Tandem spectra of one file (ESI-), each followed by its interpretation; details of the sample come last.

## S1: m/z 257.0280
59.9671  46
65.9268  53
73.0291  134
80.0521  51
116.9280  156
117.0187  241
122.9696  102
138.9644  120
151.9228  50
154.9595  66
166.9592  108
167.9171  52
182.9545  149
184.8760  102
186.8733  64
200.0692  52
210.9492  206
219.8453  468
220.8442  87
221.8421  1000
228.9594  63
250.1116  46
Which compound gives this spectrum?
Likely inorganic or metal-containing ion. The spectrum may be mixed. Observed at 2.3 min. Energy setting: 35.

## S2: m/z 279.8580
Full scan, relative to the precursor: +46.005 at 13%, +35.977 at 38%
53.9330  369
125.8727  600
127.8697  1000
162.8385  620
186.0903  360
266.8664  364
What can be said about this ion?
Likely inorganic or metal-containing ion. Observed at 2.3 min. Energy setting: 35.

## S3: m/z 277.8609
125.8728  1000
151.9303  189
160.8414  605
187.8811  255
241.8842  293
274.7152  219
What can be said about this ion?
Likely inorganic or metal-containing ion. Observed at 2.3 min. Energy setting: 35.

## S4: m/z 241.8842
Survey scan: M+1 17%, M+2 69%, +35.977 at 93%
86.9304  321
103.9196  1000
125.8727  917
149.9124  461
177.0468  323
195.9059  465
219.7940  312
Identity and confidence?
Likely inorganic or metal-containing ion. Observed at 2.3 min. Energy setting: 35.

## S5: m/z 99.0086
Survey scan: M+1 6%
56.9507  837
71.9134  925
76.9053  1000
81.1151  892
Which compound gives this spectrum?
Likely inorganic or metal-containing ion. Observed at 2.3 min. Energy setting: 35.

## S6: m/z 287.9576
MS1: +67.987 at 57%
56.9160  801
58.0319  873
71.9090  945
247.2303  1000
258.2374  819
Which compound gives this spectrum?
Likely inorganic or metal-containing ion. This scan alone may not settle the call. Observed at 2.3 min. Energy setting: 35.

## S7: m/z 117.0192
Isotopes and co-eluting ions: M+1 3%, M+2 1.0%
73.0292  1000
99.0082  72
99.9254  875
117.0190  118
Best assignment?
[M-H]- of C4H6O4, probably Succinic acid, O=C(O)CCC(=O)O. Observed at 2.3 min. Energy setting: 35.
Peak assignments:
- 73.0292: C3H5O2- (CO2 lost)
- 99.0082: C4H3O3- (H2O lost)
- 117.0190: precursor
Structure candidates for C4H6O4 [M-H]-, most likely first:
- Succinic acid, O=C(O)CCC(=O)O: 0.75
- not listed: 0.25

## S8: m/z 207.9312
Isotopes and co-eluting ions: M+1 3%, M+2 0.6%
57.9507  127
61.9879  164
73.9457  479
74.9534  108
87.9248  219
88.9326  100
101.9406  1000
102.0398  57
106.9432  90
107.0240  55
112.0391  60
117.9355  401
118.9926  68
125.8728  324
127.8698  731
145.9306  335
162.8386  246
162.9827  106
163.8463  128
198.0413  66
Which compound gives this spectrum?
Likely inorganic or metal-containing ion. Observed at 2.3 min. Energy setting: 35.

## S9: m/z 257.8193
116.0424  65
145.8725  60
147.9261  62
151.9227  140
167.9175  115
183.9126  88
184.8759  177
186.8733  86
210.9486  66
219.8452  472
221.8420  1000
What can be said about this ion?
Likely inorganic or metal-containing ion. Observed at 2.3 min. Energy setting: 35.

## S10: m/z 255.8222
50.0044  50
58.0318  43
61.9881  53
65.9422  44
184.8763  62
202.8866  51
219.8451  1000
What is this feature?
Likely inorganic or metal-containing ion. Observed at 2.3 min. Energy setting: 35.

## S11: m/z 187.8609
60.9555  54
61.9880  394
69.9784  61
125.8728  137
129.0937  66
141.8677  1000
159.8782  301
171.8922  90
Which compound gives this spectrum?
Likely inorganic or metal-containing ion. Observed at 2.3 min. Energy setting: 35.

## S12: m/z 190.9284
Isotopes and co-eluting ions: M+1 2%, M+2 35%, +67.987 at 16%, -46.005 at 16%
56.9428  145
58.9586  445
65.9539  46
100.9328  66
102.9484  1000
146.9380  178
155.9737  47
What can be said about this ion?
Likely inorganic or metal-containing ion. Observed at 2.3 min. Energy setting: 35.

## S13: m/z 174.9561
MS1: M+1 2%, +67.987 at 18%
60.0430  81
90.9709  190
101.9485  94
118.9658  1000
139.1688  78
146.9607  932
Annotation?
Likely calcium adduct ion: CaC3H3O6-. Observed at 2.3 min. Energy setting: 35.

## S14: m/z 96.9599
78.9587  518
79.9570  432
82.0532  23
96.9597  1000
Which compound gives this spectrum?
Likely inorganic or metal-containing ion. This scan alone may not settle the call. Observed at 2.3 min. Energy setting: 35.

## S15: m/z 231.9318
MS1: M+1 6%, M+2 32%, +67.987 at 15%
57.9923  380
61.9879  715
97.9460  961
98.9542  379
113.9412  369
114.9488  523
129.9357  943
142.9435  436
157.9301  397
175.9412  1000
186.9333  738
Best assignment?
Likely inorganic or metal-containing ion. Observed at 2.3 min. Energy setting: 35.

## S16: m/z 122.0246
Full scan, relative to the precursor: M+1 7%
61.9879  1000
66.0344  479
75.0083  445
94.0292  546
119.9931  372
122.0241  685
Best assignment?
Best ion formula, uncertain: C6H4NO2-. This scan alone may not settle the call. Some main peaks are unassigned, so the spectrum may be mixed. Observed at 2.3 min. Energy setting: 35.

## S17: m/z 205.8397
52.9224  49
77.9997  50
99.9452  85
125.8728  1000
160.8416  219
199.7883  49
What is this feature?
Likely inorganic or metal-containing ion. Observed at 2.3 min. Energy setting: 35.

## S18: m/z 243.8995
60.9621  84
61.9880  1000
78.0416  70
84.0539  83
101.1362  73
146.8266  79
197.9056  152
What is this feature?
Likely inorganic or metal-containing ion. This scan alone may not settle the call. Observed at 2.3 min. Energy setting: 35.

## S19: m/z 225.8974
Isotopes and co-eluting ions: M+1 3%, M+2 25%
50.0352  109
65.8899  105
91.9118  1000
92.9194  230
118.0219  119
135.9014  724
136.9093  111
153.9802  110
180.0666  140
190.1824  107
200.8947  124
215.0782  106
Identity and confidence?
Likely inorganic or metal-containing ion. Observed at 2.3 min. Energy setting: 35.

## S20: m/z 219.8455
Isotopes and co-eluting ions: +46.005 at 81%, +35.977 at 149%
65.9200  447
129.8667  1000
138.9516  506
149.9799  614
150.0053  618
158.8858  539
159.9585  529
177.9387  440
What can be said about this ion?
Likely inorganic or metal-containing ion. Observed at 2.4 min. Energy setting: 35.

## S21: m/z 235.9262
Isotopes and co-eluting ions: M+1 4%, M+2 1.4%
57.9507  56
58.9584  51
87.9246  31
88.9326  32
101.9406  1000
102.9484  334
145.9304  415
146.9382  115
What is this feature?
Likely inorganic or metal-containing ion. Observed at 2.4 min. Energy setting: 35.

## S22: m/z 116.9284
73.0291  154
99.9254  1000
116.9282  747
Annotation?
Likely inorganic or metal-containing ion. Observed at 2.4 min. Energy setting: 35.

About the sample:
Organism: Vibrio cholerae
Mass spectrometer: Thermo Fusion Orbitrap
This injection: method: rp neg; strain: N16961 background; material: bacterial cells; sample source: Bacterial origin; factor: mutanat
Project: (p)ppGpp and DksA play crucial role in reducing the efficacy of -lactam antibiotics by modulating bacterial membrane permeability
